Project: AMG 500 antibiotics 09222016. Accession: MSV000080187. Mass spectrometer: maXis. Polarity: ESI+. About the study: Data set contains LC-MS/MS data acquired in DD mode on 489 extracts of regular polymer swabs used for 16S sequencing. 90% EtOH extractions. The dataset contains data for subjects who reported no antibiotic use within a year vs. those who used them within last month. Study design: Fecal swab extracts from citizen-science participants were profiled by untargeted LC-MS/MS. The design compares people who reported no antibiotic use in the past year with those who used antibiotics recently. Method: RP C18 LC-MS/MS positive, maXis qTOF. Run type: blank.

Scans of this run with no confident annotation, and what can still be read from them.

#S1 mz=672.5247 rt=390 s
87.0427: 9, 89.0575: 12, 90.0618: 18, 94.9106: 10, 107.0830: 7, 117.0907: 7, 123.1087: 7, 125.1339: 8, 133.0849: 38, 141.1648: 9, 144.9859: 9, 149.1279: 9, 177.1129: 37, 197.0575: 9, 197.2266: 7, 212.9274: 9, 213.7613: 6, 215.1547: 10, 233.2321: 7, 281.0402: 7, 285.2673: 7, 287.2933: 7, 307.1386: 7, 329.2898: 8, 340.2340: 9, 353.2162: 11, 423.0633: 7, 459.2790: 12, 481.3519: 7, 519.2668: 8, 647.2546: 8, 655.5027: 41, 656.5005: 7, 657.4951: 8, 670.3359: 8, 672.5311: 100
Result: Fragments with one fitting formula: 149.1279 C6H17N2O2+, 141.1648 C10H21+.

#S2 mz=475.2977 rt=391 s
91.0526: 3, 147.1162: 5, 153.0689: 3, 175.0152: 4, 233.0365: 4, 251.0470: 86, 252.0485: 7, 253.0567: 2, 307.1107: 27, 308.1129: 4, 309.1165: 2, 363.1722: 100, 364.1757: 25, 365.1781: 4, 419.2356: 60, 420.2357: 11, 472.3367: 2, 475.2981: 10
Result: Ion C28H44O4P+, likely [M+H]+ of C28H43O4P; structure open. Class: Organic phosphoric acids and derivatives. Confidence 0.89.
Chance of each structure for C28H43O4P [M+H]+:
- bis(2,4-ditert-butylphenyl) hydrogen phosphate, CC(C)(C)c1ccc(OP(=O)(O)Oc2ccc(C(C)(C)C)cc2C(C)(C)C)c(C(C)(C)C)c1 (30%)
- bis(2,6-ditert-butylphenyl) hydrogen phosphate, CC(C)(C)c1cccc(C(C)(C)C)c1OP(=O)(O)Oc1c(C(C)(C)C)cccc1C(C)(C)C (7%)
- CC(C)(C)CC(C)(C)c1ccc(OP(=O)(O)Oc2ccc(C(C)(C)CC(C)(C)C)cc2)cc1 (4%)
- bis(3,5-ditert-butylphenyl) hydrogen phosphate, CC(C)(C)c1cc(OP(=O)(O)Oc2cc(C(C)(C)C)cc(C(C)(C)C)c2)cc(C(C)(C)C)c1 (3%)
- other (56%)
Assigned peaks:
- 475.2981 C28H44O4P+ (precursor)
- 419.2356 C24H36O4P+
- 363.1722 C20H28O4P+
- 307.1107 C16H20O4P+
- 251.0470 C12H12O4P+
- 233.0365 C12H10O3P+
- 147.1162 C11H15+

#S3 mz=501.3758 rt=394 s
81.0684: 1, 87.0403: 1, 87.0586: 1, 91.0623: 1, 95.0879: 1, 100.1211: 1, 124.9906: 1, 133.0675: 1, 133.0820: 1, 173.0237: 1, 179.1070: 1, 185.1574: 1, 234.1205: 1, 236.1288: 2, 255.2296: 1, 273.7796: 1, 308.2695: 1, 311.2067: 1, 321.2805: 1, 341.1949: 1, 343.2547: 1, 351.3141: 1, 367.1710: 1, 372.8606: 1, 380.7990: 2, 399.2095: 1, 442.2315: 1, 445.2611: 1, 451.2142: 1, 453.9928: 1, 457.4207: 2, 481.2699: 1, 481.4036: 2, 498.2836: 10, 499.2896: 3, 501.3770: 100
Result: Composition C26H54NaO7+; not identified further. Another ion of the same compound would help confirm this.

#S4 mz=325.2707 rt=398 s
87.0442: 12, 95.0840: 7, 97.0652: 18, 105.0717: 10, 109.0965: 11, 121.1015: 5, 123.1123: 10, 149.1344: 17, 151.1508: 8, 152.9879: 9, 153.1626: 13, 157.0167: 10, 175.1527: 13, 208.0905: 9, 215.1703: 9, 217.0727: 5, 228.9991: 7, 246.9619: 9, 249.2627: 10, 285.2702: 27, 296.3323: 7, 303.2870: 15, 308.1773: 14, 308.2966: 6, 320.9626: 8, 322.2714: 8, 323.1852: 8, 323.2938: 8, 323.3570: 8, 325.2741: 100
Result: Fragments with one fitting formula: 121.1015 C9H13+, 97.0652 C6H9O+, 87.0442 C4H7O2+.

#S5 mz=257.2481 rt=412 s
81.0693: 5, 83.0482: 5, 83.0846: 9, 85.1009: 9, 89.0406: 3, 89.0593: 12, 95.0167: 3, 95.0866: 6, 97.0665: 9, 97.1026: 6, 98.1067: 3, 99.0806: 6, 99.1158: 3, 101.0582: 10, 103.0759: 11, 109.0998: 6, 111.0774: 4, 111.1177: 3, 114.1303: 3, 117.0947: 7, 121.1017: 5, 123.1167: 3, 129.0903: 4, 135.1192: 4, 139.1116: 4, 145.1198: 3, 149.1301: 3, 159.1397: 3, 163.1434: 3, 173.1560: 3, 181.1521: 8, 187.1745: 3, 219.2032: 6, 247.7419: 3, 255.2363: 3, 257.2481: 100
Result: [M+H]+ of C16H32O2; probably Palmitic acid, CCCCCCCCCCCCCCCC(=O)O or a near isomer.

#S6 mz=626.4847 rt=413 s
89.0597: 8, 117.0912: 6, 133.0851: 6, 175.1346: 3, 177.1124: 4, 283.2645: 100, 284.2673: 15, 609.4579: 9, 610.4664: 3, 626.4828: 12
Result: [M+NH4]+ of C32H64O10; probably CCCCCCCCCCCCCCCC(=O)OCCOCCOCCOCCOCCOCCOCCOCCO or a near isomer. Class: Fatty Acyls. Confidence 0.78.
Chance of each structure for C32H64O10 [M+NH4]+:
- CCCCCCCCCCCCCCCC(=O)OCCOCCOCCOCCOCCOCCOCCOCCO (78%)
- other (22%)
Assigned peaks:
- 626.4828 C32H68NO10+ (precursor)
- 609.4579 C32H65O10+
- 283.2645 C18H35O2+
- 133.0851 C6H13O3+
- 117.0912 C6H13O2+
- 89.0597 C4H9O2+

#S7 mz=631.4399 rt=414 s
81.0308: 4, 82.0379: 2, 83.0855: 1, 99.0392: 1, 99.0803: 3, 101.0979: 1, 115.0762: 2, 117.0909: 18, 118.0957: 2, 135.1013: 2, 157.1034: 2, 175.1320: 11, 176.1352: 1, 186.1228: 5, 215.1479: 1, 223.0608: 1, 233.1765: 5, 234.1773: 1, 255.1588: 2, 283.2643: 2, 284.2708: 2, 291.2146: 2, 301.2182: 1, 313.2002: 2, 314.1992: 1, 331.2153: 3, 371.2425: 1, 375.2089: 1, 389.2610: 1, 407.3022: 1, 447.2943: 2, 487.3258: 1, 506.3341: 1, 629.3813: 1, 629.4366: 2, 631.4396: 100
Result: [M+Na]+ of C32H64O10; probably CCCCCCCCCCCCCCCC(=O)OCCOCCOCCOCCOCCOCCOCCOCCO or a near isomer. Class: Fatty Acyls. Another ion of the same compound would help confirm this. Confidence 0.74.
Assigned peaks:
- 487.3258 C24H48NaO8+
- 407.3022 C21H43O7+
- 371.2425 C18H36NaO6+
- 291.2146 C15H31O5+
- 283.2643 C18H35O2+
- 255.1588 C14H23O4+
- 223.0608 C11H11O5+
- 175.1320 C9H19O3+
- 135.1013 C6H15O3+
- 117.0909 C6H13O2+
- 115.0762 C6H11O2+
- 99.0803 C6H11O+
- 83.0855 C6H11+
- 81.0308 C3H6NaO+

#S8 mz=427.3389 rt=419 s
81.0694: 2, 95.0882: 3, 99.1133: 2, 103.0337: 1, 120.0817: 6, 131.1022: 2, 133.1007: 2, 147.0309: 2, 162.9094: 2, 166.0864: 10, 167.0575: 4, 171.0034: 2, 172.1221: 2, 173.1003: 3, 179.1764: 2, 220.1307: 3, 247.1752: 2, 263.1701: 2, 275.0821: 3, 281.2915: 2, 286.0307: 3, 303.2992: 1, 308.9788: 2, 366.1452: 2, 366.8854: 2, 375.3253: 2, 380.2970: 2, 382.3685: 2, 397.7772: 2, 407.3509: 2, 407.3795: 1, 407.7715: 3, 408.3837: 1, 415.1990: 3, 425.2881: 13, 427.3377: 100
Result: Fragments with one fitting formula: 133.1007 C10H13+, 120.0817 C8H10N+, 81.0694 C6H9+. Possible markers: 120.0817 (phenylalanine immonium).
